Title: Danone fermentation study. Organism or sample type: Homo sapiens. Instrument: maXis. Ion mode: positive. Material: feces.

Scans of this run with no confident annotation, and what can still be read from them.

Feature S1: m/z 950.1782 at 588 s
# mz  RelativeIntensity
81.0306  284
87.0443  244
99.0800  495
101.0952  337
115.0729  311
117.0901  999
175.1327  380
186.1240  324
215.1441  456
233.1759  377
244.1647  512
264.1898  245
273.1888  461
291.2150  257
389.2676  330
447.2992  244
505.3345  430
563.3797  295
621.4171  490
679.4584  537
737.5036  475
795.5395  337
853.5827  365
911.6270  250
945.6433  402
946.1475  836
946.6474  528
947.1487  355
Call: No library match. No formula scored well. By mass alone: 87.0443 C4H7O2+.

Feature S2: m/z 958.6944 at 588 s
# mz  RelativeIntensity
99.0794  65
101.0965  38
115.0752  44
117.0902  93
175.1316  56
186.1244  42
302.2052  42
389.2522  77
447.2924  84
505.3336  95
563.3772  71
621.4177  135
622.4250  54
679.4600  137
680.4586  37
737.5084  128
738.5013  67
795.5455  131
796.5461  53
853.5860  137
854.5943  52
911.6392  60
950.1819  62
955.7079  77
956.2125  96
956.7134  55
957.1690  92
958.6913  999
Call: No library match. No formula scored well. By mass alone: 101.0965 C6H13O+.

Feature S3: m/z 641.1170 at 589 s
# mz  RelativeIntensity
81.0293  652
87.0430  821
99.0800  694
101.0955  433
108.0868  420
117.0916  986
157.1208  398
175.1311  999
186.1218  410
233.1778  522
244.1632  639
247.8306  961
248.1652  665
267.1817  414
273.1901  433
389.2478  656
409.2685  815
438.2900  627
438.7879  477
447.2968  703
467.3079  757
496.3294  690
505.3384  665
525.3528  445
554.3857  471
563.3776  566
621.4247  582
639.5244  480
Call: Tentative composition C30H25O16+. This scan alone may not settle the call. Much of the strong signal is not assigned to this ion.

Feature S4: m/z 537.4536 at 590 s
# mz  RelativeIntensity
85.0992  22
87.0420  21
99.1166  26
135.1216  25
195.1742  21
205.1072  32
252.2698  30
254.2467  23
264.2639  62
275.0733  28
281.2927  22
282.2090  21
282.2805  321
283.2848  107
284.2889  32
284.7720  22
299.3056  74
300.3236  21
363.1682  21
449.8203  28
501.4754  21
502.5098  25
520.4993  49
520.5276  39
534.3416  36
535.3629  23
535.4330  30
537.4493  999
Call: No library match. No formula scored well. By mass alone: 99.1166 C7H15+.

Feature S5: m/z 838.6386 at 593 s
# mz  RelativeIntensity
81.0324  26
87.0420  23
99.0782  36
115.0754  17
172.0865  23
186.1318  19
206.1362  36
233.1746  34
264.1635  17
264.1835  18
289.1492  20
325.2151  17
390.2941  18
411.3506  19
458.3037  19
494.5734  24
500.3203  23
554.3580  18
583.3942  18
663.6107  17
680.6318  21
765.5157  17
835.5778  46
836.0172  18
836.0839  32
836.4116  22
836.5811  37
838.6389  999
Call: Tentative composition C46H89NNaO10+. Another ion of the same compound would help confirm this.

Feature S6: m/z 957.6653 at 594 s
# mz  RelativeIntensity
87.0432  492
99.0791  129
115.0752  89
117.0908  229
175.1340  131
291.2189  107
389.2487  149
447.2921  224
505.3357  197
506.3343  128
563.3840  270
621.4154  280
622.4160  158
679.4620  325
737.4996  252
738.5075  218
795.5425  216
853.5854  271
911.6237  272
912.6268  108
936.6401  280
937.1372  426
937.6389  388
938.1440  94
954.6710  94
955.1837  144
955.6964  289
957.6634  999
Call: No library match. No formula scored well. Mass differences fit C2H6O to 911.6237. By mass alone: 87.0432 C4H7O2+.

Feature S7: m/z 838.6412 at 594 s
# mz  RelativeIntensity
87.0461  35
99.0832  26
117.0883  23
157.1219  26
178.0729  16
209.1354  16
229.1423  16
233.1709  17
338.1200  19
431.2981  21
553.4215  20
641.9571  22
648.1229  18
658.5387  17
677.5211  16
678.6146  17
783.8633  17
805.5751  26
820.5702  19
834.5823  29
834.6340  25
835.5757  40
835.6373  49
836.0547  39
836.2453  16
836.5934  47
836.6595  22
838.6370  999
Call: Tentative composition C46H89NNaO10+. Another ion of the same compound would help confirm this.

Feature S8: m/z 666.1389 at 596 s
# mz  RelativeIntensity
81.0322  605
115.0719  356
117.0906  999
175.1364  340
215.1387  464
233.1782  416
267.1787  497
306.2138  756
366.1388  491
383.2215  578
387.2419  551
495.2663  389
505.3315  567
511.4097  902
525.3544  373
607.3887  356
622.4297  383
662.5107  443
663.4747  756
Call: Reads as inorganic or metal-containing ion. This scan alone may not settle the call.

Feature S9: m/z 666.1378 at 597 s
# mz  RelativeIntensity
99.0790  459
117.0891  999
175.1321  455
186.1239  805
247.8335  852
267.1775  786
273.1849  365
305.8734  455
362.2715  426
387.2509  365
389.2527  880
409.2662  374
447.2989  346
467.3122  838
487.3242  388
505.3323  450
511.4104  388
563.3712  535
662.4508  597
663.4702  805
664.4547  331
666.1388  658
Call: Reads as inorganic or metal-containing ion. This scan alone may not settle the call.

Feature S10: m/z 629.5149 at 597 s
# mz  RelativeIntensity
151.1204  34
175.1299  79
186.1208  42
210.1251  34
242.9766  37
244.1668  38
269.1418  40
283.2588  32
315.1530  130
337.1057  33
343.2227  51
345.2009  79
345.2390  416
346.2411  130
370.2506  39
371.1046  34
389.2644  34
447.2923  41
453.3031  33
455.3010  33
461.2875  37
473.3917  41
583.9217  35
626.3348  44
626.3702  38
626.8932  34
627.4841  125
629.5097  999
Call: Tentative composition C40H69O5+. This scan alone may not settle the call.

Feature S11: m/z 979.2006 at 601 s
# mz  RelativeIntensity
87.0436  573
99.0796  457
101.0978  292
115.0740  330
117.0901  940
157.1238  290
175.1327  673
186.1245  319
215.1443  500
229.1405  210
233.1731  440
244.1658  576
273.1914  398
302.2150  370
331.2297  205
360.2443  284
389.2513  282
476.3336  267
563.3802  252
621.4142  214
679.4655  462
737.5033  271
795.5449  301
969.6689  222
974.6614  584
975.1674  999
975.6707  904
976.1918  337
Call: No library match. No formula scored well. By mass alone: 87.0436 C4H7O2+.

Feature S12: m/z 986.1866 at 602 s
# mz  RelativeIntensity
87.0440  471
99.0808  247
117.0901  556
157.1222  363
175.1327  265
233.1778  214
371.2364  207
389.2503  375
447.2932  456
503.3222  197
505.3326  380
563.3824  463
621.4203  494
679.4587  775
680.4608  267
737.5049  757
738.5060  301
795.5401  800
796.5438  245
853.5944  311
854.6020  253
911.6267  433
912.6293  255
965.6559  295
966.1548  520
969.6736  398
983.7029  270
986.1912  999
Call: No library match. No formula scored well. By mass alone: 157.1222 C9H17O2+, 99.0808 C6H11O+, 87.0440 C4H7O2+.

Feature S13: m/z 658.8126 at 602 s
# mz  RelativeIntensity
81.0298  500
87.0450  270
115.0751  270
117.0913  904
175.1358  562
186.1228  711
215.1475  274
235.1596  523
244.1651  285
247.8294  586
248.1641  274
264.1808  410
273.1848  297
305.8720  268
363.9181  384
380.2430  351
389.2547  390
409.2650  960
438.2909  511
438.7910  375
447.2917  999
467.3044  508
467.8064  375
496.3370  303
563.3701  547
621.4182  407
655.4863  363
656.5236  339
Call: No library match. No formula scored well. By mass alone: 117.0913 C6H13O2+.

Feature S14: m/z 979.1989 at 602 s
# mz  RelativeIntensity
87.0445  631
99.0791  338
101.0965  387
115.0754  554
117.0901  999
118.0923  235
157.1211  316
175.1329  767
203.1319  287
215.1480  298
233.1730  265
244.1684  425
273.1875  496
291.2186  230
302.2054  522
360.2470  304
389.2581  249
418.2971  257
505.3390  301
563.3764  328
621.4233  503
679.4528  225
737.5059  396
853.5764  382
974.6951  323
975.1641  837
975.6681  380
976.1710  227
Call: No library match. No formula scored well. By mass alone: 115.0754 C6H11O2+, 101.0965 C6H13O+, 87.0445 C4H7O2+.

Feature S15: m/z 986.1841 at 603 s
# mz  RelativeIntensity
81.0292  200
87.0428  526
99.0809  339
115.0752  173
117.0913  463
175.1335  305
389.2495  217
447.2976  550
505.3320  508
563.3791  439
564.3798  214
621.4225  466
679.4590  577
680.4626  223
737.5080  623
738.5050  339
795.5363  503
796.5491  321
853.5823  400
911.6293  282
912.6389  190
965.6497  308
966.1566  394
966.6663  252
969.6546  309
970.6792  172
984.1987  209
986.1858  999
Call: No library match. No formula scored well. By mass alone: 117.0913 C6H13O2+, 99.0809 C6H11O+.

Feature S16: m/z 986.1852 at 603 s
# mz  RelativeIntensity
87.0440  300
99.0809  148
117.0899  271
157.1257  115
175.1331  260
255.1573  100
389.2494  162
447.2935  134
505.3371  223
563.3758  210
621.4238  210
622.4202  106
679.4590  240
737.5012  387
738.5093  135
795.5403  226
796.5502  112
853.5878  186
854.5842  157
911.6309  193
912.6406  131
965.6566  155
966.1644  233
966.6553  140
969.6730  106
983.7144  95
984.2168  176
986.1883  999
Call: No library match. No formula scored well. By mass alone: 99.0809 C6H11O+, 87.0440 C4H7O2+.

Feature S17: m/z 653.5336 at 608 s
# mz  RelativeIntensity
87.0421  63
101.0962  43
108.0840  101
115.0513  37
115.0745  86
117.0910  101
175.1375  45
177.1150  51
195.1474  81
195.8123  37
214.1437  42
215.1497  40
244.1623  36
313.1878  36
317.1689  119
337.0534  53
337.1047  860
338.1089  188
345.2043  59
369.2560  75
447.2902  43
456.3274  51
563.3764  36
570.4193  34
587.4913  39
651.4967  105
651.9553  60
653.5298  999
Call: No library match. No formula scored well. By mass alone: 117.0910 C6H13O2+, 101.0962 C6H13O+.

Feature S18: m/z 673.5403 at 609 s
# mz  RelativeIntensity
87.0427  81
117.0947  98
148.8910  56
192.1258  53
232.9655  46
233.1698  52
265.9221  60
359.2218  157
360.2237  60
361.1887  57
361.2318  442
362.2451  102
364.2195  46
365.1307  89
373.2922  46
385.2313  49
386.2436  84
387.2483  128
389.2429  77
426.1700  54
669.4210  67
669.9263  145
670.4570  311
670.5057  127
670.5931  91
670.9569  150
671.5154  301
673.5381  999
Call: Tentative composition C42H73O6+. This scan alone may not settle the call.

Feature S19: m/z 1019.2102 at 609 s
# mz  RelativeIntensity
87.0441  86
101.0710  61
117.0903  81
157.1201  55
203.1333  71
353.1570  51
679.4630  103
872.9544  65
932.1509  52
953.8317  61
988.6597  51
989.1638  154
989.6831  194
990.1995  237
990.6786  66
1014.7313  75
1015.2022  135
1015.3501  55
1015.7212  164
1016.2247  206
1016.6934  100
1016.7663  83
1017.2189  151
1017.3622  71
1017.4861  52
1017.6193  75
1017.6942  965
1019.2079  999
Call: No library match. No formula scored well. By mass alone: 101.0710 C4H9N2O+, 87.0441 C4H7O2+.
